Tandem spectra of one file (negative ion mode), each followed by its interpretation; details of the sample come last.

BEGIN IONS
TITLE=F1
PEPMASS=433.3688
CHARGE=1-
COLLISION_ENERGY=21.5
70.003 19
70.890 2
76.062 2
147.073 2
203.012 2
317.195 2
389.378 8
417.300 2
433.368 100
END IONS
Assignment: The ion is C28H49O3-. A better scan would help confirm this. RT = 23.2 min

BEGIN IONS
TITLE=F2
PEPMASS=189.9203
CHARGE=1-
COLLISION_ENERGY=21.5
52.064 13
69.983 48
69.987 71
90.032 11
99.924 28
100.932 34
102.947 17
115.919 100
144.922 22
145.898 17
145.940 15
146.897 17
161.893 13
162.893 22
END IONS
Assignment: Likely inorganic or metal-containing ion. Confidence 0.80. RT = 23.2 min

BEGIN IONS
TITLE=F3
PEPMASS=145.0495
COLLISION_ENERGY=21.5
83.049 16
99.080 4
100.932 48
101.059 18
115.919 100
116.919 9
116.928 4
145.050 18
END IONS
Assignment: Likely inorganic or metal-containing ion. Confidence 0.80. The spectrum may be mixed. RT = 23.2 min

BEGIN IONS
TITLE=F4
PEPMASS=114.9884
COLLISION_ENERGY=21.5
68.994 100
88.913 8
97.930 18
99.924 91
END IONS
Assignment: Likely inorganic or metal-containing ion. A better scan would help confirm this. Confidence 0.78. The spectrum may be mixed. RT = 23.2 min

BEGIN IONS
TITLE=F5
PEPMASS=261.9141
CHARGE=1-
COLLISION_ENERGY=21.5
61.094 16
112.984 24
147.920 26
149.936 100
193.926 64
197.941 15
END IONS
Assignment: Likely inorganic or metal-containing ion. Confidence 0.80. RT = 23.2 min

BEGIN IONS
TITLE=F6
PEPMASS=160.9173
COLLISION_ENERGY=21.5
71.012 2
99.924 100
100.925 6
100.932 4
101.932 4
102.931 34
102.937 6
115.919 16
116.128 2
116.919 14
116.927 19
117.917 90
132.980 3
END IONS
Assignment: Likely inorganic or metal-containing ion. Confidence 0.80. The spectrum may be mixed. RT = 23.3 min

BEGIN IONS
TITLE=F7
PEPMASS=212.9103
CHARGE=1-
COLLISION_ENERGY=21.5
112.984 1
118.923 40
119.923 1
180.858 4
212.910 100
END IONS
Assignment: Likely inorganic or metal-containing ion. Confidence 0.80. RT = 23.3 min

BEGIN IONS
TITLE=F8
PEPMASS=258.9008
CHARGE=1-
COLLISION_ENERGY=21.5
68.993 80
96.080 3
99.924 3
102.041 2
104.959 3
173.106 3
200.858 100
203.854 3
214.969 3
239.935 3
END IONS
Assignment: Likely inorganic or metal-containing ion. Confidence 0.80. RT = 23.2 min

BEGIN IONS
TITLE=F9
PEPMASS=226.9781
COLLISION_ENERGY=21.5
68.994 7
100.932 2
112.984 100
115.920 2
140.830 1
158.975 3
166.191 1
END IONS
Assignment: Likely inorganic or metal-containing ion. A better scan would help confirm this. Confidence 0.78. RT = 23.3 min

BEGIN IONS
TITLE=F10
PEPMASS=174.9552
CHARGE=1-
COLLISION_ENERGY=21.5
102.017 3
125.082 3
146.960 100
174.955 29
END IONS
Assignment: Likely inorganic or metal-containing ion. A better scan would help confirm this. Confidence 0.78. RT = 23.2 min

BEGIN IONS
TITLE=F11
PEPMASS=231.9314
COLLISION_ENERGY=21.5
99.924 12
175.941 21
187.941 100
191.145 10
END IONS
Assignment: Likely inorganic or metal-containing ion. Confidence 0.65. RT = 23.2 min

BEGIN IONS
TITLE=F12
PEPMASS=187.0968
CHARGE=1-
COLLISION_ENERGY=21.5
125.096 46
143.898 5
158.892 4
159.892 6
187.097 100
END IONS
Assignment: Likely inorganic or metal-containing ion. A better scan would help confirm this. Confidence 0.78. RT = 23.2 min

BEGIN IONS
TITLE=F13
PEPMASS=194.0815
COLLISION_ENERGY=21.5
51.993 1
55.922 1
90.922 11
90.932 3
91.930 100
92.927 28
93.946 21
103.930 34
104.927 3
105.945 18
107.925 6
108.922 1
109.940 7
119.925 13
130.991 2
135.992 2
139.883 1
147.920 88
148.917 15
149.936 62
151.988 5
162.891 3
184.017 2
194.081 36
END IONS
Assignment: Likely inorganic or metal-containing ion. Confidence 0.80. The spectrum may be mixed. RT = 23.2 min

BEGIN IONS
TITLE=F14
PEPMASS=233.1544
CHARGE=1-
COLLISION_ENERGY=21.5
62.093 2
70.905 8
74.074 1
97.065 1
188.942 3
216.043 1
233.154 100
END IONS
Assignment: Likely inorganic or metal-containing ion. A better scan would help confirm this. Confidence 0.78. RT = 23.2 min

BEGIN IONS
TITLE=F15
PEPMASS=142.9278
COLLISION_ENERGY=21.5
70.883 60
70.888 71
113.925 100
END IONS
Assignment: Likely inorganic or metal-containing ion. Confidence 0.80. RT = 23.3 min

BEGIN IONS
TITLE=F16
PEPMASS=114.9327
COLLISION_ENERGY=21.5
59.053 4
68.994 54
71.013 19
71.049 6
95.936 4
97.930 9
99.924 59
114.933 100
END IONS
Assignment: Likely inorganic or metal-containing ion. A better scan would help confirm this. Confidence 0.78. The spectrum may be mixed. RT = 23.3 min

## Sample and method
Sample origin: Solanum lycopersicum
Mass spectrometer: Thermo Q Exactive Plus Orbitrap
Preparation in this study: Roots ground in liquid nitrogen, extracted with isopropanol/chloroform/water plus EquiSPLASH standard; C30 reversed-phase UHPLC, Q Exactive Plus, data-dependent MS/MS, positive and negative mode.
Material: roots
Strain: Moneymaker
Treatment: hypoxia (48 h waterlogging)
Extract: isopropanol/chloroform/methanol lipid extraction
Method: C30 reversed phase, negative mode
Dataset: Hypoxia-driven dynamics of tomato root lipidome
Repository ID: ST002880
